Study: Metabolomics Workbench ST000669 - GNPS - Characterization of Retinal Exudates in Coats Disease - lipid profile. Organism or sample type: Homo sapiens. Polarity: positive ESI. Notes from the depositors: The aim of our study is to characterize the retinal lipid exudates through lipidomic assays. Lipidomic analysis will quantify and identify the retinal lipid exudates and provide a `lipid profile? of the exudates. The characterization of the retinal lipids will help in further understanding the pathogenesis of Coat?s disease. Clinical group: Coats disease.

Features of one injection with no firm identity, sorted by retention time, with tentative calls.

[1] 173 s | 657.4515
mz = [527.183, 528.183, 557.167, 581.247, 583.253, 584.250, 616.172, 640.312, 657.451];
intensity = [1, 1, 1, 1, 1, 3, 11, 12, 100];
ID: The ion is C34H66NaO10+. This ion alone may not settle the call.

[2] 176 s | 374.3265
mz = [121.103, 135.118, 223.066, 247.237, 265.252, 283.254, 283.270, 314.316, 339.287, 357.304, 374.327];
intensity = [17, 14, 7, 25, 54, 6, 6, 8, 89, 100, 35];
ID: The ion is C21H44NO4+.

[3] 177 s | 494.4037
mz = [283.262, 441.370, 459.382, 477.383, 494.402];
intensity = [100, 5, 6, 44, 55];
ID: The ion is C26H56NO7+. This scan alone may not settle the call. Some main peaks are unassigned, so the spectrum may be mixed.

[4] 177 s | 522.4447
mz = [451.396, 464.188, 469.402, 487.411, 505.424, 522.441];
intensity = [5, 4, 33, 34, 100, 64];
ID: Losses from the precursor: NH3 to 505.424, H2O + NH3 to 487.411.

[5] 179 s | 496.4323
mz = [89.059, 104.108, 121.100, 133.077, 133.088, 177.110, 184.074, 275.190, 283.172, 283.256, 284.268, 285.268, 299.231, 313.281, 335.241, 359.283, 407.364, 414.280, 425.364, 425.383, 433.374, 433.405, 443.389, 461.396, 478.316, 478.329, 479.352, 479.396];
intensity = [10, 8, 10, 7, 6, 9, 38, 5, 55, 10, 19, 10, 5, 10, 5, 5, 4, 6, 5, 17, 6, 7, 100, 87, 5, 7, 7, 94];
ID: Ranked ion formulas (unconfirmed): C30H58NO4+ (59% of fragment height). Assuming C30H58NO4+: main product ions: 461.396 C30H53O3+, 443.389 C30H51O2+, 433.405 C29H53O2+, 425.364 C26H49O4+, 121.100 C9H13+, 104.108 C5H14NO+. Losses from the precursor: H2O + NH3 to 461.396.

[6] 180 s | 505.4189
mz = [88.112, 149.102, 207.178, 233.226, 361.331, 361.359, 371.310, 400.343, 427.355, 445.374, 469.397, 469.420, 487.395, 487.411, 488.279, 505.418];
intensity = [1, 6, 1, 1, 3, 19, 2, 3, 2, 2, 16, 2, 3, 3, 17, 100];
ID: Losses from the precursor: H2O to 487.411. Fragments with one fitting formula: 88.112 C5H14N+.

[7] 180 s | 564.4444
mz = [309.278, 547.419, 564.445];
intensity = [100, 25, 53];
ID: [M+NH4]+ of C30H58O8; probably CCCCCCCCC=CCCCCCCCC(=O)OCCOCCOCCOCCOCCOCCO or a near isomer.
Peak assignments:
- 309.278 C20H37O2+
- 547.419 C30H59O8+ (NH3 lost)
- 564.445 C30H62NO8+ precursor
Candidates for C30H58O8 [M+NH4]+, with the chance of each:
- CCCCCCCCC=CCCCCCCCC(=O)OCCOCCOCCOCCOCCOCCO (74%)
- other (26%)

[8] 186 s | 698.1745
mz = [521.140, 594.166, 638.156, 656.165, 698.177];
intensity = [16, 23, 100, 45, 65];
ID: Ranked ion formulas (unconfirmed): C26H36NO21+ (94% of fragment height). Losses from the precursor: C2H2O to 656.165, C2H4O2 to 638.156.

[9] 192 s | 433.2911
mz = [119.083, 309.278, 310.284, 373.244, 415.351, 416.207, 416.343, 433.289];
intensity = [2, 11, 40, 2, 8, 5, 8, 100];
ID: The ion is C24H42NaO5+. This ion alone may not settle the call.

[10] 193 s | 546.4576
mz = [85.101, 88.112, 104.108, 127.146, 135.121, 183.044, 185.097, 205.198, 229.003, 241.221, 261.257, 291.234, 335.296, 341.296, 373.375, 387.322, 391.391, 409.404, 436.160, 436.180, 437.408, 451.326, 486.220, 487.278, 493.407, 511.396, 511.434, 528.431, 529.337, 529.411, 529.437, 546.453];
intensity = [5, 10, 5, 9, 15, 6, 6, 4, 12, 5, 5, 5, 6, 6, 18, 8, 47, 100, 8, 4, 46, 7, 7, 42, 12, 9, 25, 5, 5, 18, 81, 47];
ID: Losses from the precursor: NH3 to 529.437. Fragments with one fitting formula: 104.108 C5H14NO+, 88.112 C5H14N+.

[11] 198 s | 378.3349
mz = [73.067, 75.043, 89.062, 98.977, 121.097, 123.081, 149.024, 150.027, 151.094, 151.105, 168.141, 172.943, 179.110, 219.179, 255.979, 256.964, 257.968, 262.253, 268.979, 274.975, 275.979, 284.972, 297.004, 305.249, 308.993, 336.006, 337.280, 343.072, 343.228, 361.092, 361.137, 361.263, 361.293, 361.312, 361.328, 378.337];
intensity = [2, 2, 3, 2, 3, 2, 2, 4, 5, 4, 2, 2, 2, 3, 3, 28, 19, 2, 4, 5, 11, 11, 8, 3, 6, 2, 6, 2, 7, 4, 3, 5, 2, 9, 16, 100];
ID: Best ion formula, uncertain: C24H44NO2+.

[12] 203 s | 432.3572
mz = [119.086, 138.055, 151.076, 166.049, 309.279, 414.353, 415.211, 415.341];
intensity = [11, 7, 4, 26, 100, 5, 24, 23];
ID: Ranked ion formulas (unconfirmed): C24H51NO3P+ (59% of fragment height). Fragments with one fitting formula: 119.086 C9H11+.

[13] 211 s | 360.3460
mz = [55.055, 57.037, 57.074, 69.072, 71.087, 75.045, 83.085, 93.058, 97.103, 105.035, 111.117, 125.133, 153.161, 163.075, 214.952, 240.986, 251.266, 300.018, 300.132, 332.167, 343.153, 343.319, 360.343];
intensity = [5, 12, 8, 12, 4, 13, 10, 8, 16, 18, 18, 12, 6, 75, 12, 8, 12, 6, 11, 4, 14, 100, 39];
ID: Tentatively the lipid MG O-18:1 (C21H42O3, [M+NH4]+).

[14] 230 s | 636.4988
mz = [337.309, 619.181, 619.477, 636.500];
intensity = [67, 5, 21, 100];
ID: Best ion formula, uncertain: C34H70NO9+.
Peak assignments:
- 337.309 C22H41O2+
- 619.477 C34H67O9+ (NH3 lost)
- 636.500 C34H70NO9+ precursor

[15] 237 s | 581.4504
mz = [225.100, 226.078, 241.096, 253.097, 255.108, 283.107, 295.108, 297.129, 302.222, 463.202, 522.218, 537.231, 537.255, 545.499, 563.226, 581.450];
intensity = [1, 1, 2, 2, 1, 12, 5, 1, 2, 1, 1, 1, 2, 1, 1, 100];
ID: The ion is C36H62NaO4+. This ion alone may not settle the call.
